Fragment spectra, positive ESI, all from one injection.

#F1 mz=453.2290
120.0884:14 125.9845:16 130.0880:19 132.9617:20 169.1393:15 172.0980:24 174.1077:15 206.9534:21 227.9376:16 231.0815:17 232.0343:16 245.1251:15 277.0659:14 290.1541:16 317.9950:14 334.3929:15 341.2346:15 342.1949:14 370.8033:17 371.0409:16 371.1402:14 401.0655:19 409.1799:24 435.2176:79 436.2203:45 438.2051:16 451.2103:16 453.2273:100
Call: Precursor loses H2O to 435.2176. Small ions: 130.0880 C6H12NO2+. Eluted at 1.4 min.

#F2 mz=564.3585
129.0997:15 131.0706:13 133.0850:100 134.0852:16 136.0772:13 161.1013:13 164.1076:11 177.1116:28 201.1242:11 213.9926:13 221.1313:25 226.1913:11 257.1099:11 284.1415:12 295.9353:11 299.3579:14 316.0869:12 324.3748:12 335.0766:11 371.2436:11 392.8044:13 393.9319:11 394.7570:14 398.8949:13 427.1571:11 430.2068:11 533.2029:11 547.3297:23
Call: [M+NH4]+ of C24H50O13, probably dodecaethylene glycol, OCCOCCOCCOCCOCCOCCOCCOCCOCCOCCOCCOCCO. Eluted at 1.5 min.

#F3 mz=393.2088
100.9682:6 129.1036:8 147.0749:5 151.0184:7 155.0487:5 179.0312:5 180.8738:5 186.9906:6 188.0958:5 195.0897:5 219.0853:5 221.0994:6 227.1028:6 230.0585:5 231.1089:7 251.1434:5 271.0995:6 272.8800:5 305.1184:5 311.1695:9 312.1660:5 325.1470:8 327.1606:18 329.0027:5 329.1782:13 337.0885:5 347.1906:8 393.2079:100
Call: Precursor loses C5H8 to 325.1470. Small ions: 147.0749 C5H11N2O3+. Eluted at 5.4 min.

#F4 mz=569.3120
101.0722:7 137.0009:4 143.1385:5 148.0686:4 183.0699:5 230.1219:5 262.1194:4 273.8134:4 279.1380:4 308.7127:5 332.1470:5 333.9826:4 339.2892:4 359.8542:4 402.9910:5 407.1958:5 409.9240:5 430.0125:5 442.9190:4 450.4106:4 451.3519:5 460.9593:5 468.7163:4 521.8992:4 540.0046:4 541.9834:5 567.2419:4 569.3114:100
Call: Ion formula probably C24H50NaO13+. This ion alone may not settle the call. Eluted at 5.5 min.

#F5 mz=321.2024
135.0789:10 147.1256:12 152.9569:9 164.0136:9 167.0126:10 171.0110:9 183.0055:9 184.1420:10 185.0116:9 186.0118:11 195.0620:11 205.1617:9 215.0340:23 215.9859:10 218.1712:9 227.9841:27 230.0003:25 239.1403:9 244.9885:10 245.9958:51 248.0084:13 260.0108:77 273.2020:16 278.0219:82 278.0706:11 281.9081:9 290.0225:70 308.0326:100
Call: Precursor loses CH4S to 273.2020. Small ions: 147.1256 C5H15N4O+. Eluted at 6.5 min.

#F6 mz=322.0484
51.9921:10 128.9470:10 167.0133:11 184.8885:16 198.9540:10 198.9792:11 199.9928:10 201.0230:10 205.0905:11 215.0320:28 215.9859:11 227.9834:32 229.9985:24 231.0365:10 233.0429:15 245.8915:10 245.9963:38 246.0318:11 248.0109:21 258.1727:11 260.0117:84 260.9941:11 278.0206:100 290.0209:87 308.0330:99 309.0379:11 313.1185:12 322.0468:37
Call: Precursor loses CH4O to 290.0209. Ranked ion formulas (unconfirmed): C13H12N3O5S+ (score 0.48, explains 83%). Eluted at 15.5 min.

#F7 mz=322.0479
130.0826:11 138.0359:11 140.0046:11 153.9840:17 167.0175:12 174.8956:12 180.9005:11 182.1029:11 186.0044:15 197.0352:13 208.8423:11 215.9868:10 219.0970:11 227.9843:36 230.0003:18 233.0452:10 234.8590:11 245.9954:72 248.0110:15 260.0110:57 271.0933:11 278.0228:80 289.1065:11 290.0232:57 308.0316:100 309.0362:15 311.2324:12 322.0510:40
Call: Precursor loses CH4O to 290.0232. Ranked ion formulas (unconfirmed): C13H12N3O5S+ (score 0.32, explains 79%). Eluted at 16.6 min.

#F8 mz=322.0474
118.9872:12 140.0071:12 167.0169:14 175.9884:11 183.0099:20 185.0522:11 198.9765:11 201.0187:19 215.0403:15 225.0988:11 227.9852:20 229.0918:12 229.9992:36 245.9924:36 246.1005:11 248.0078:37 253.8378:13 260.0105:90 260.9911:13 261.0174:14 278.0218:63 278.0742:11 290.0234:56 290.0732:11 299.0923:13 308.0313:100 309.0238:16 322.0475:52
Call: Precursor loses CH4O to 290.0234, C6H10O4 to 175.9884. Eluted at 17.7 min.

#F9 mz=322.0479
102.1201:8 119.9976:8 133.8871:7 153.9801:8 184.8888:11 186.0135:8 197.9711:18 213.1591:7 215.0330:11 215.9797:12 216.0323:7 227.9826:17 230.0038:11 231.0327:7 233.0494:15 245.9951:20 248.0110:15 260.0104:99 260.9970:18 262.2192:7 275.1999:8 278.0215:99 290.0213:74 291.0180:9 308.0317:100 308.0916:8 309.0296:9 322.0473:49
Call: Precursor loses CH4O to 290.0213. Ranked ion formulas (unconfirmed): C13H12N3O5S+ (score 0.35, explains 84%). Eluted at 18.8 min.

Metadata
MS platform: maXis
Run details: run type: blank
Project: Cave Bacteria Metabolic Profiling
